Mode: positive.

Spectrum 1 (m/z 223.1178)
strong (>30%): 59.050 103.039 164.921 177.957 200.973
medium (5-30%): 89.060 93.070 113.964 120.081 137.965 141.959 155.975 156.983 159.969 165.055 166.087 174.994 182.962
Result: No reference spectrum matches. No formula scored well. Small ions: 166.087 C9H12NO2+, 120.081 C8H10N+, 103.039 C4H7O3+, 89.060 C4H9O2+, 59.050 C3H7O+. Retention time: 1.1 min.

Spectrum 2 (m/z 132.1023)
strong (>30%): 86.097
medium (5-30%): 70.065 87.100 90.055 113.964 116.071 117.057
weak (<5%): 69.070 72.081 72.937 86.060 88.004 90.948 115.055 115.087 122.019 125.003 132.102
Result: Tentatively Leucine, CC(C)CC(N)C(=O)O or a related isomer (C6H13NO2, [M+H]+). Class: Carboxylic acids and derivatives. Retention time: 1.0 min.
Structure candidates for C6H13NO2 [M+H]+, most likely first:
- 67% Leucine, CC(C)CC(N)C(=O)O
- 3% Isoleucine, CCC(C)C(N)C(=O)O
- 30% other
Peak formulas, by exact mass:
- 69.070 C5H9+ loss of CH5NO2
- 70.065 C4H8N+ loss of C2H6O2
- 86.097 C5H12N+ loss of CH2O2
- 90.055 C3H8NO2+ loss of C3H6
- 116.071 C5H10NO2+ loss of CH4
- 132.102 precursor

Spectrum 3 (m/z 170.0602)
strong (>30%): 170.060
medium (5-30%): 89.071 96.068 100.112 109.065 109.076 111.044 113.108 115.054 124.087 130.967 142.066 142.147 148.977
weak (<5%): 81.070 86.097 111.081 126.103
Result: Composition C11H8NO+; not identified further. This scan alone may not settle the call. Retention time: 1.1 min.

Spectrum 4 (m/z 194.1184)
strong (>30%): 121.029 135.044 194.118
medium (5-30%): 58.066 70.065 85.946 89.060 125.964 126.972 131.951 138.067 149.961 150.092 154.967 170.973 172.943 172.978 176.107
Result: Best ion formula, uncertain: C11H16NO2+. This scan alone may not settle the call. Retention time: 1.1 min.

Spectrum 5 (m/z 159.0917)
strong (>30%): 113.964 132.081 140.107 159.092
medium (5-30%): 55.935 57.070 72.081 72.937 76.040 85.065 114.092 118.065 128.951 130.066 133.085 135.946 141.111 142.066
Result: Best ion formula, uncertain: C10H11N2+. Retention time: 1.0 min.

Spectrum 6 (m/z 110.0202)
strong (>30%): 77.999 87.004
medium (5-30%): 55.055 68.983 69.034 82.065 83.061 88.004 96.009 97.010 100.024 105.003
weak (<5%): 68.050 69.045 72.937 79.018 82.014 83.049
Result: Probably not a sample metabolite as such: magnesium adduct ion, MgC2H4N3O+. Retention time: 1.1 min.

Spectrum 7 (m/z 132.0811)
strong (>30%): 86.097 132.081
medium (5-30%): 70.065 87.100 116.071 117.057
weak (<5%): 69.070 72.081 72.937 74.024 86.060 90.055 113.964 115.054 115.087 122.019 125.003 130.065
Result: Best ion formula, uncertain: C9H10N+. Some main peaks are unassigned, so the spectrum may be mixed. Retention time: 1.0 min.

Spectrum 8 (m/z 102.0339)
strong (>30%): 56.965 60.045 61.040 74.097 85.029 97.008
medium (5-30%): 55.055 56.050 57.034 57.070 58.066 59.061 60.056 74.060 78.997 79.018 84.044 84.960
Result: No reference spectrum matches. No formula scored well. Retention time: 1.1 min.

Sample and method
Species: Homo sapiens
Instrument: Q Exactive
Study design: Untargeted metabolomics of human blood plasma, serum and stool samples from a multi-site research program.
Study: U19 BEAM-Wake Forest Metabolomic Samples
Keywords: Serum, Plasma, Fecal
MassIVE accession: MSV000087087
